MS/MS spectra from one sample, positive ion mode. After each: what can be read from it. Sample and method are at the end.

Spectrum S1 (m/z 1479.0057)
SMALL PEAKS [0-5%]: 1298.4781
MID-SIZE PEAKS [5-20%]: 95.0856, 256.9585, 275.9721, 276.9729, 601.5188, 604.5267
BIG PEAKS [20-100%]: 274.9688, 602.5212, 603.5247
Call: Best ion formula, uncertain: C81H148NaO17P2+. What was isolated is the M+1 isotope of that ion. Elutes at 65.1 min.

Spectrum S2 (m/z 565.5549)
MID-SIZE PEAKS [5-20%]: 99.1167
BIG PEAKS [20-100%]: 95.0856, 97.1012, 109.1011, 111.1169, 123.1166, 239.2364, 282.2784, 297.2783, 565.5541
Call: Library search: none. Candidate ion formulas, none certain: C37H73O3+ (85% of fragment height). Top candidate: [M+H]+ of C37H72O3. Under C37H73O3+: assigned ions: 297.2783 C19H37O2+, 239.2364 C16H31O+, 123.1166 C9H15+, 111.1169 C8H15+, 109.1011 C8H13+, 99.1167 C7H15+, 97.1012 C7H13+, 95.0856 C7H11+. Elutes at 64.2 min.

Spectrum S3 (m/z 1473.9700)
MID-SIZE PEAKS [5-20%]: 93.0700 [C7H9+], 109.1012 [C8H13+], 121.1012 [C9H13+], 176.9918 [C3H7NaO5P+], 195.0022 [C3H9NaO6P+], 601.5167, 602.5203
BIG PEAKS [20-100%]: 95.0856 [C7H11+], 256.9581 [C3H8NaO8P2+], 274.9688 [C3H10NaO9P2+]
Call: Tentatively the lipid CL 72:7 (C81H144O17P2, [M+Na]+). A better scan would help confirm this. Elutes at 64.3 min.

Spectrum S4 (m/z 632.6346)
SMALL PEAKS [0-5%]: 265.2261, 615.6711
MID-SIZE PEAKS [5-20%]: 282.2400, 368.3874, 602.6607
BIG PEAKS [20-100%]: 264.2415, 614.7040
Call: Composition C42H82NO2+; not identified further. A better scan would help confirm this. Some main peaks are unassigned, so the spectrum may be mixed. Elutes at 64.6 min.

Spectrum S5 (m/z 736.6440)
SMALL PEAKS [0-5%]: 493.4397
MID-SIZE PEAKS [5-20%]: 547.5059 [C36H67O3+]
BIG PEAKS [20-100%]: 437.3846, 465.4039, 575.5245 [C34H71O6+], 719.5940
Call: Best ion formula, uncertain: C45H86NO6+. Elutes at 65.4 min.

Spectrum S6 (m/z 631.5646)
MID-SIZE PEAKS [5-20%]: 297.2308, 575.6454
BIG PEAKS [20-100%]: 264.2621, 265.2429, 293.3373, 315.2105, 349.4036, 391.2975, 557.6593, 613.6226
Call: Composition C41H75O4+; not identified further. A better scan would help confirm this. Elutes at 62.5 min.

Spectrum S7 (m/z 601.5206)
MID-SIZE PEAKS [5-20%]: 265.2523 [C18H33O+]
BIG PEAKS [20-100%]: 93.0700 [C7H9+], 95.0857 [C7H11+], 97.1013 [C7H13+], 107.0856 [C8H11+], 109.1013 [C8H13+], 121.1012 [C9H13+], 123.1169 [C9H15+], 135.1168 [C10H15+], 149.1325 [C11H17+]
Call: C39H69O4+; most likely C39H70O5 as [M+H-H2O]+. No structure assigned. Elutes at 65.2 min.

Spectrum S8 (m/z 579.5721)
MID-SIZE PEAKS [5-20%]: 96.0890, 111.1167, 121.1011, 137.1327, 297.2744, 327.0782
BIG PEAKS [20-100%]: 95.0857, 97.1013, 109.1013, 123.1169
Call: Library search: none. Candidate ion formulas, none certain: C38H75O3+ (72% of fragment height). Top candidate: [M+H]+ of C38H74O3. Under C38H75O3+: peaks explained: 137.1327 C10H17+, 123.1169 C9H15+, 121.1011 C9H13+, 111.1167 C8H15+, 109.1013 C8H13+, 97.1013 C7H13+, 95.0857 C7H11+. Elutes at 65.2 min.

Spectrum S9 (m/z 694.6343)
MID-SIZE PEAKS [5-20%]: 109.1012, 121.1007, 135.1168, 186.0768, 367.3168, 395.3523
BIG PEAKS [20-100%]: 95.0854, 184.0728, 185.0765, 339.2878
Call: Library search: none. Formula: undetermined. Small ions: 135.1168 C10H15+, 121.1007 C9H13+, 109.1012 C8H13+, 95.0854 C7H11+. Elutes at 64.3 min.

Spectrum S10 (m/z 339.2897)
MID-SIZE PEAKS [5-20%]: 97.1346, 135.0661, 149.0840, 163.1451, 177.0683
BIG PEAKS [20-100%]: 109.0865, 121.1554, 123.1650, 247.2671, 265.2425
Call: Composition C21H39O3+; not identified further. A better scan would help confirm this. Elutes at 63.2 min.

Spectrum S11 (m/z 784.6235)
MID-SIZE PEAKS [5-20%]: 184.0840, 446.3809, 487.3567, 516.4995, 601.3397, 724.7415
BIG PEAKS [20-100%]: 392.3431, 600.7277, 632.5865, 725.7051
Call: Composition C45H87NO7P+; not identified further. A better scan would help confirm this. Elutes at 63.3 min.

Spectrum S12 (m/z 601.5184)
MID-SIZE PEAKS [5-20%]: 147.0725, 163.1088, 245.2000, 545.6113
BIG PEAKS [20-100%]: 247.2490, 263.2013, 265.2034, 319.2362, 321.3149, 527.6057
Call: Best ion formula, uncertain: C39H69O4+. A better scan would help confirm this. Elutes at 64.2 min.

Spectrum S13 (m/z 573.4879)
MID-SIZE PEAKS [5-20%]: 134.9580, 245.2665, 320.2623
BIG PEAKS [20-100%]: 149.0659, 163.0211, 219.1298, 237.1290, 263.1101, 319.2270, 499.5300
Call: Best ion formula, uncertain: C37H65O4+. Elutes at 64.0 min.

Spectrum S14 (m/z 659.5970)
MID-SIZE PEAKS [5-20%]: 111.1169 [C8H15+], 123.1169 [C9H15+], 149.1324 [C11H17+], 315.2680 [C22H35O+]
BIG PEAKS [20-100%]: 95.0856 [C7H11+], 97.1013 [C7H13+], 109.1013 [C8H13+], 121.1012 [C9H13+], 135.1168 [C10H15+], 659.5965 [C43H79O4+ precursor]
Call: C43H79O4+; most likely C43H80O5 as [M+H-H2O]+. No structure assigned. Elutes at 64.4 min.

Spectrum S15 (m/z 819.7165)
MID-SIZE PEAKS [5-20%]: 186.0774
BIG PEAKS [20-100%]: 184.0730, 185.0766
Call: Tentatively the lipid SM 42:0;O2 (C47H97N2O6P, [M+H]+). What was isolated is the M+2 isotope of that ion. Elutes at 64.4 min.

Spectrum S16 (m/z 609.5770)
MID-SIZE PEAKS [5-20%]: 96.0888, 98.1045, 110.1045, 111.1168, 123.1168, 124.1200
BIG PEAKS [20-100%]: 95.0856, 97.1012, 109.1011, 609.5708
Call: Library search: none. Formula: undetermined. Small ions: 123.1168 C9H15+, 111.1168 C8H15+, 109.1011 C8H13+, 97.1012 C7H13+, 95.0856 C7H11+. Elutes at 64.3 min.

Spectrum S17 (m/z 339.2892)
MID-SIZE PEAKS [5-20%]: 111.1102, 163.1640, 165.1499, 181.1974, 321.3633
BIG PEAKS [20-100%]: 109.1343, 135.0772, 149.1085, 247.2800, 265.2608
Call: Composition C21H39O3+; not identified further. A better scan would help confirm this. Some main peaks are unassigned, so the spectrum may be mixed. Elutes at 64.3 min.

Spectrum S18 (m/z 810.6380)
MID-SIZE PEAKS [5-20%]: 95.0855 [C7H11+], 97.1015 [C7H13+], 109.1013 [C8H13+], 121.1013 [C9H13+], 376.3927 [C26H50N+], 391.3194 [C25H43O3+]
BIG PEAKS [20-100%]: 146.9816, 184.0729 [C5H15NO4P+], 264.2682 [C18H34N+], 337.2733 [C21H37O3+]
Call: Best ion formula, uncertain: C47H89NO7P+. Elutes at 63.5 min.

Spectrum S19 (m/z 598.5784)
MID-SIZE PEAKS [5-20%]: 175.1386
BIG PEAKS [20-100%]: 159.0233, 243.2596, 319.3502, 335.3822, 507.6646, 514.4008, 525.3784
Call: Best ion formula, uncertain: C37H76NO4+. A better scan would help confirm this. Some main peaks are unassigned, so the spectrum may be mixed. Elutes at 63.4 min.

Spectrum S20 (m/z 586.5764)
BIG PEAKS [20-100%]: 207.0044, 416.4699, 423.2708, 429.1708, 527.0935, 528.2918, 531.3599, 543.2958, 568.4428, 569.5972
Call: Best ion formula, uncertain: C36H76NO4+. A better scan would help confirm this. Elutes at 63.7 min.

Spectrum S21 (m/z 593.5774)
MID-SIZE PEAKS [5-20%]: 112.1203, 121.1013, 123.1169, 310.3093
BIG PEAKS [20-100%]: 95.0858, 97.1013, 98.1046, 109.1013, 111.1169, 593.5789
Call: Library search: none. Candidate ion formulas, none certain: C41H73N2+ (60% of fragment height). Small ions: 123.1169 C9H15+, 121.1013 C9H13+, 111.1169 C8H15+, 109.1013 C8H13+, 97.1013 C7H13+, 95.0858 C7H11+. Elutes at 64.7 min.

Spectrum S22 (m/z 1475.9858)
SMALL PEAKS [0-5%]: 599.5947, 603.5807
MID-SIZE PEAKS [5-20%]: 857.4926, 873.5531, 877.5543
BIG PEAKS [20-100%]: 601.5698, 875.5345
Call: Best ion formula, uncertain: C81H146NaO17P2+. A better scan would help confirm this. Some main peaks are unassigned, so the spectrum may be mixed. Elutes at 65.3 min.

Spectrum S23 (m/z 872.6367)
SMALL PEAKS [0-5%]: 186.0778
MID-SIZE PEAKS [5-20%]: 146.9815, 185.0763, 687.6258 [C45H83O4+], 689.5833, 813.5764
BIG PEAKS [20-100%]: 184.0729 [C5H15NO4P+]
Call: C48H91NO10P+; most likely C48H90NO10P as [M+H]+. No structure assigned. Elutes at 62.8 min.

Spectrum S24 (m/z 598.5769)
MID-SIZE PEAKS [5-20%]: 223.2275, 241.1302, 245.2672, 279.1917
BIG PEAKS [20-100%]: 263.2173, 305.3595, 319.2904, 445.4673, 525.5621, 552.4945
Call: Best ion formula, uncertain: C37H76NO4+. Some main peaks are unassigned, so the spectrum may be mixed. Elutes at 64.4 min.

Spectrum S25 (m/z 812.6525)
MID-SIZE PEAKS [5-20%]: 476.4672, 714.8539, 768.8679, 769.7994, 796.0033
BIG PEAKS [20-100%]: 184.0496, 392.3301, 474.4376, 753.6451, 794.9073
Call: Best ion formula, uncertain: C47H91NO7P+. A better scan would help confirm this. Elutes at 65.3 min.

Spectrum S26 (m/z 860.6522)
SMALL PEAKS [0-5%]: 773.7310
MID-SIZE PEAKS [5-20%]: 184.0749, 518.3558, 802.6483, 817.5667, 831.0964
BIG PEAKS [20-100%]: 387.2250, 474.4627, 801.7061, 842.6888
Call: Composition C51H91NO7P+; not identified further. A better scan would help confirm this. Elutes at 62.7 min.

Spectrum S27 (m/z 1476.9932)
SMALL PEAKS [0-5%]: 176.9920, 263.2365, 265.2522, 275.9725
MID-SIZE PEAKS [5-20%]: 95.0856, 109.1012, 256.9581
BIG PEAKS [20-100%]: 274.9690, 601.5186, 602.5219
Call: Best ion formula, uncertain: C81H146NaO17P2+. What was isolated is the M+1 isotope of that ion. Elutes at 65.0 min.

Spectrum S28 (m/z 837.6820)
MID-SIZE PEAKS [5-20%]: 146.9816 [C2H5NaO4P+], 654.6129
BIG PEAKS [20-100%]: 184.0729, 655.6186, 779.6113
Call: Composition C47H95N2NaO6P+; not identified further. Elutes at 63.2 min.

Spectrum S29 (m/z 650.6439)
MID-SIZE PEAKS [5-20%]: 574.3601
BIG PEAKS [20-100%]: 264.2664, 282.2764, 300.2888 [C18H38NO2+], 632.6349 [C42H82NO2+], 650.6505 [C42H84NO3+ precursor]
Call: Composition C42H84NO3+; not identified further. Elutes at 64.9 min.

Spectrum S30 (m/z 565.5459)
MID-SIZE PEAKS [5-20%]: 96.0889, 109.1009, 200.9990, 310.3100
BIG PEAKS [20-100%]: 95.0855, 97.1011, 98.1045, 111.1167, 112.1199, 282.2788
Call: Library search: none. Formula: undetermined. Small ions: 111.1167 C8H15+, 109.1009 C8H13+, 97.1011 C7H13+, 95.0855 C7H11+. Elutes at 62.4 min.

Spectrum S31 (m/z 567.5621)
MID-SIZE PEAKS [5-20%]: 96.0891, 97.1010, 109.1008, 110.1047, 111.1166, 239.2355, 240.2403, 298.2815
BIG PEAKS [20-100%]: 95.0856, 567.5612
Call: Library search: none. Formula: undetermined. Small ions: 111.1166 C8H15+, 109.1008 C8H13+, 97.1010 C7H13+, 95.0856 C7H11+. Elutes at 64.3 min.

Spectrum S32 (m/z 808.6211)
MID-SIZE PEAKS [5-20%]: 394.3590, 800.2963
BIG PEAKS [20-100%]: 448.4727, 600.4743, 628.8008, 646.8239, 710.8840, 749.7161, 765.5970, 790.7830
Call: Composition C47H87NO7P+; not identified further. A better scan would help confirm this. Some main peaks are unassigned, so the spectrum may be mixed. Elutes at 62.5 min.

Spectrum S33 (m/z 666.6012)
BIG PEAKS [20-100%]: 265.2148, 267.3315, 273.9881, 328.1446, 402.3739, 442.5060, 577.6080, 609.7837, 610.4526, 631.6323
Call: Best ion formula, uncertain: C41H80NO5+. A better scan would help confirm this. Some main peaks are unassigned, so the spectrum may be mixed. Elutes at 62.5 min.

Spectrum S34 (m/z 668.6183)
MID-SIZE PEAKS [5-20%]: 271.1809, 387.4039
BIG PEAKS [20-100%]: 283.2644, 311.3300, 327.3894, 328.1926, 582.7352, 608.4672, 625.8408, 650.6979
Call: Best ion formula, uncertain: C41H82NO5+. Elutes at 64.2 min.

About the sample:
Organism: Homo sapiens
Acquired on: LTQ Orbitrap Velos
Sample: method: lipidomics LC-MS/MS, positive mode, C18 column, LTQ Orbitrap Velos; material: cultured lung cells, lipid extract; treatment: mock infection; strain: Calu-3; extract: MPLEx chloroform/methanol, organic phase (lipids); time: 36 h
Project: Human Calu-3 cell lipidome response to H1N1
Keywords: omics, lipidomics, H7N9
